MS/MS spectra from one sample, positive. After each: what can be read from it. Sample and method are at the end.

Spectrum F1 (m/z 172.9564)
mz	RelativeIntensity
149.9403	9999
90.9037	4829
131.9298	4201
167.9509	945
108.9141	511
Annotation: Reads as inorganic or metal-containing ion. Confidence 0.80. Observed at 0.4 min.

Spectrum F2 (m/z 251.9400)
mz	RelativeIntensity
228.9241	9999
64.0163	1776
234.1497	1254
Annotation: Reads as inorganic or metal-containing ion. A better scan would help confirm this. Confidence 0.78. Observed at 0.7 min.

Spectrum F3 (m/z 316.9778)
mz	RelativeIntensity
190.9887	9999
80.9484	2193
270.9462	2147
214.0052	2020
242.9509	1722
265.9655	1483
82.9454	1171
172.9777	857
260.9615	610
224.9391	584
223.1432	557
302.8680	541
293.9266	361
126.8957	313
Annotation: Reads as inorganic or metal-containing ion. Confidence 0.80. Observed at 0.7 min.

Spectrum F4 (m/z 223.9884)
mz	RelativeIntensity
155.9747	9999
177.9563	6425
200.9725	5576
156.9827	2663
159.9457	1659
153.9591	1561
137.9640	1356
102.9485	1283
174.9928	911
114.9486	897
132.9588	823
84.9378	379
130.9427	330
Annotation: Reads as inorganic or metal-containing ion. Confidence 0.80. Observed at 0.4 min.

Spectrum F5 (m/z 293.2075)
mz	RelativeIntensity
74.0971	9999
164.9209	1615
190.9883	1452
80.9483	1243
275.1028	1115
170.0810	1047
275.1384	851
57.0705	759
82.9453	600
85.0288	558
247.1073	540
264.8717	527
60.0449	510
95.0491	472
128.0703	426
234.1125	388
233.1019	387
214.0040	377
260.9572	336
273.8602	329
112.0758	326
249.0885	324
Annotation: Fragments with one fitting formula: 85.0288 C4H5O2+, 74.0971 C4H12N+, 60.0449 C2H6NO+. No confident formula. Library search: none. Observed at 0.9 min.

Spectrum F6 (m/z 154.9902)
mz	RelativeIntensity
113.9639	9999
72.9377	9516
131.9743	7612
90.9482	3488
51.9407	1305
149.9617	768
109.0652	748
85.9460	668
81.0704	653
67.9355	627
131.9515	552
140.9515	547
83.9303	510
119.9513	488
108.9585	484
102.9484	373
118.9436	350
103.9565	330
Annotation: Reads as inorganic or metal-containing ion. Confidence 0.80. Observed at 0.5 min.

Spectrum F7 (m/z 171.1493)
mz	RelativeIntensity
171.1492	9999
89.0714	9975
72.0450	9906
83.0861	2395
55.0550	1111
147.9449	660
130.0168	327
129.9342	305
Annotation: Ion C9H19N2O+, likely [M+H]+ of C9H18N2O; structure open. Confidence 0.89. Observed at 0.7 min.
Fragment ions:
- 171.1492 = precursor
- 89.0714 = C3H9N2O+ (C6H10 lost)
- 83.0861 = C6H11+ (C3H8N2O lost)
- 72.0450 = C3H6NO+ (C6H13N lost)
- 55.0550 = C4H7+ (C5H12N2O lost)
Candidates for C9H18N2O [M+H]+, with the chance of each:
- 3-Cyclohexyl-1,1-dimethylurea, CN(C)C(=O)NC1CCCCC1, p=0.14
- none of these, p=0.86

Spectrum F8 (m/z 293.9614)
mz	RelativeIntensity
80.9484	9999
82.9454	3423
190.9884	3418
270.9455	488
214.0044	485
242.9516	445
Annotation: Reads as inorganic or metal-containing ion. Confidence 0.80. Observed at 0.6 min.

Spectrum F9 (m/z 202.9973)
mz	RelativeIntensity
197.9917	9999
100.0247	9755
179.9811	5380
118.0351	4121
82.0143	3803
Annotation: Likely magnesium adduct ion: MgC4H7N2O4S+. Confidence 0.50. Observed at 0.8 min.

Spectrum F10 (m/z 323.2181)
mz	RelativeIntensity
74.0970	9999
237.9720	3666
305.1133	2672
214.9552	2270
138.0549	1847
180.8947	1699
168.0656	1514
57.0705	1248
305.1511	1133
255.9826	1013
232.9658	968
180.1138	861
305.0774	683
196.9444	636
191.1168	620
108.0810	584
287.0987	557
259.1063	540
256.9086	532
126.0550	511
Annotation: Fragments with one fitting formula: 108.0810 C7H10N+, 74.0970 C4H12N+, 57.0705 C4H9+. No confident formula. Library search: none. Observed at 0.9 min.

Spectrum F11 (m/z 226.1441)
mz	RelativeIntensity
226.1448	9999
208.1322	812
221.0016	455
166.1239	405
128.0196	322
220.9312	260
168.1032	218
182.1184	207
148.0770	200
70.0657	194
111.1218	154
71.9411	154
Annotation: The ion is C12H20NO3+. A better scan would help confirm this. Observed at 0.9 min.

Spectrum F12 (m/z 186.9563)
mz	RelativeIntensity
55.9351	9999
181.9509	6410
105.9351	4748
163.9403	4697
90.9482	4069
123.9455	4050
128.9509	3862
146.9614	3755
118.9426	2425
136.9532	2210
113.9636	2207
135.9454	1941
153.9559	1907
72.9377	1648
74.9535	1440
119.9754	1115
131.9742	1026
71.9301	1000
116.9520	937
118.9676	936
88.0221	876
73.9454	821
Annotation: Reads as inorganic or metal-containing ion. Confidence 0.80. Observed at 0.4 min.

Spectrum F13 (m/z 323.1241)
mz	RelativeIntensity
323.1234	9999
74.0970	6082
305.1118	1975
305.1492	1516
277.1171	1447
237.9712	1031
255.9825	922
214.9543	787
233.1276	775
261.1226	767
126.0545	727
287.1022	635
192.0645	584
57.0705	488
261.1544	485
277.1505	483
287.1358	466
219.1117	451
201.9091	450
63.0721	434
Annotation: Best ion formula, uncertain: C15H19N2O6+. A better scan would help confirm this. Observed at 0.9 min.

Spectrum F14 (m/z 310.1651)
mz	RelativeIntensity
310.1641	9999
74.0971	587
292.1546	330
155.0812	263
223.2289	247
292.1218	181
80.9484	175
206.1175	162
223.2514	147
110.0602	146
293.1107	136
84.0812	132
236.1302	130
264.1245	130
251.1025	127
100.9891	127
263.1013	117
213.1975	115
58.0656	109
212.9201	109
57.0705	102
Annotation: Best ion formula, uncertain: C16H24NO5+. A better scan would help confirm this. Observed at 0.9 min.

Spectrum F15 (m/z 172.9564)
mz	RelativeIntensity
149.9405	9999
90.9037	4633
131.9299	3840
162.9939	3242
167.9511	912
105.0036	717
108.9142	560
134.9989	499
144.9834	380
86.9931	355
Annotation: Reads as inorganic or metal-containing ion. Confidence 0.80. Observed at 0.5 min.

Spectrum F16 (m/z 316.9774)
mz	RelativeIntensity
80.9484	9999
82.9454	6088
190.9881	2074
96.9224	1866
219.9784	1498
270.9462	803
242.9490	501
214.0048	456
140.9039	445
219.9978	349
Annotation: Reads as inorganic or metal-containing ion. Confidence 0.80. Observed at 0.6 min.

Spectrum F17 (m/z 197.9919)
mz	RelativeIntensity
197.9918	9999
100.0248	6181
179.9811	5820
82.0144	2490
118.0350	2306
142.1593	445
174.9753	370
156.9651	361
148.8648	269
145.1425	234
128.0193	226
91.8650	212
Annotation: Neutral losses: H2O to 179.9811, SO3 to 118.0350. No confident formula. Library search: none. Observed at 0.8 min.

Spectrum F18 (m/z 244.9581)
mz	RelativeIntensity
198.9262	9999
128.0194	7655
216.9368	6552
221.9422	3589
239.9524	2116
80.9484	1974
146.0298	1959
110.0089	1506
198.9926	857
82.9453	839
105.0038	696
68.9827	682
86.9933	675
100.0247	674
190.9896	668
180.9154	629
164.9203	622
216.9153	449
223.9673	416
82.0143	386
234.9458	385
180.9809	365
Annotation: Reads as inorganic or metal-containing ion. Confidence 0.80. Observed at 0.7 min.

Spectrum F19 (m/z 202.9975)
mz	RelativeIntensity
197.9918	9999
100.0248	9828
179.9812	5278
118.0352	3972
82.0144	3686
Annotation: Likely magnesium adduct ion: MgC4H7N2O4S+. Confidence 0.50. Observed at 0.9 min.

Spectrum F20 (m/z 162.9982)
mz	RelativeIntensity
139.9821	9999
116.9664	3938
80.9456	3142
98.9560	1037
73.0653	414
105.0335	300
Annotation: Reads as inorganic or metal-containing ion. Confidence 0.80. Observed at 0.4 min.

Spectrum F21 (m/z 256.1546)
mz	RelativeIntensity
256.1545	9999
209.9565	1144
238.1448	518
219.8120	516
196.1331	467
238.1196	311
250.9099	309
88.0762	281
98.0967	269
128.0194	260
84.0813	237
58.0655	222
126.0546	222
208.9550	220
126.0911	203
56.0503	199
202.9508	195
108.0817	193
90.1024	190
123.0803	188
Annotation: Best ion formula, uncertain: C13H22NO4+. A better scan would help confirm this. Confidence 0.80. Observed at 0.9 min.
Fragment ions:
- 256.1545 = precursor
- 238.1448 = C13H20NO3+ (H2O lost)
- 238.1196 = C13H18O4+•
- 196.1331 = C11H18NO2+ (C2H4O2 lost)
- 126.0911 = C7H12NO+ (C6H10O3 lost)
- 126.0546 = C6H8NO2+ (C7H14O2 lost)
- 123.0803 = C8H11O+ (C5H11NO3 lost)
- 108.0817 = C7H10N+ (C6H12O4 lost)
- 98.0967 = C6H12N+ (C7H10O4 lost)
- 88.0762 = C4H10NO+ (C9H12O3 lost)
- 84.0813 = C5H10N+ (C8H12O4 lost)
- 58.0655 = C3H8N+ (C10H14O4 lost)
- 56.0503 = C3H6N+

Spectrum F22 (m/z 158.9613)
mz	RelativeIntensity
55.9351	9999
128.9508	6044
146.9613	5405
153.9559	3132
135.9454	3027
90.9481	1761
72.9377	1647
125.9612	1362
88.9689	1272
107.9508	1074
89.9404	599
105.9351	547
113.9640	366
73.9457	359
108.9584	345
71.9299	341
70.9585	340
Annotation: Reads as inorganic or metal-containing ion. Confidence 0.80. Observed at 0.4 min.

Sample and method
Source given for the study: environmental samples
Mass spectrometer: Q Exactive
Study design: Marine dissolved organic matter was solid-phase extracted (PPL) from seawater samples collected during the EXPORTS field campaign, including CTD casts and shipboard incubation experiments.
This injection: setting: CTD cast seawater; material: seawater dissolved organic matter (PPL extract); method: LC-MS/MS positive mode, Q Exactive
Dataset: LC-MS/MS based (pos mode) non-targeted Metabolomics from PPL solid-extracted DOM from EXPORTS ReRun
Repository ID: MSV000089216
